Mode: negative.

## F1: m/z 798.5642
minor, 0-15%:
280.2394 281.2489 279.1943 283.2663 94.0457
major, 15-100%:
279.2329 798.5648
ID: Ion formula probably C44H81NO9P-. (p = 0.62). It comes off at 758 s. Energy setting: 30.
Ranked candidates for C44H82NO9P [M-H]-: CCCCCC=CCC=CCCCCCCCC(=O)OCC(COP(=O)(O)OCCNC(=O)CCCCCCCCCCCCCCCCC)OC(=O)CC (0.13); CCCCCCC=CC=CCCCCCCCC(=O)OC(COC(=O)CC)COP(=O)(O)OCCNC(=O)CCCCCCCCCCCCCCCCC (0.07); CCCCCC=CCC=CCCCCCCCC(=O)OCC(COP(=O)(O)OCCNC(=O)CCCCC)OC(=O)CCCCCCCCCCCCCC (0.07); CCCCCC=CCC=CCCCCCCCC(=O)OCC(COP(=O)(O)OCCNC(=O)CCCCCCC)OC(=O)CCCCCCCCCCCC (0.06); other (0.67)
Assigned peaks: 798.5648 C44H81NO9P- precursor; 281.2489 C18H33O2-; 279.2329 C18H31O2-

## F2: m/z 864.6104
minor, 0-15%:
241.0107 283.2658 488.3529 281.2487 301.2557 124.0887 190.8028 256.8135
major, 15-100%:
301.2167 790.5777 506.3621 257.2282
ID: Ion formula probably C49H87NO9P-. It comes off at 758 s. Energy setting: 30.
Assigned peaks: 790.5777 C46H81NO7P- loss of C3H6O2; 506.3621 C26H53NO6P-; 301.2167 C20H29O2-; 281.2487 C18H33O2-; 257.2282 C19H29-

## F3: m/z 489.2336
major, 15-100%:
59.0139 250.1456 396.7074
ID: Ion formula probably C23H37O11-. This scan alone may not settle the call. (p = 0.73) The spectrum may be mixed. It comes off at 758 s. Energy setting: 30.
Assigned peaks: 59.0139 C2H3O2-

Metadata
Instrument: Thermo Orbitrap ID-X Tribrid
Run type: pooled QC
Method: negative mode lipidomics, C18
Sample: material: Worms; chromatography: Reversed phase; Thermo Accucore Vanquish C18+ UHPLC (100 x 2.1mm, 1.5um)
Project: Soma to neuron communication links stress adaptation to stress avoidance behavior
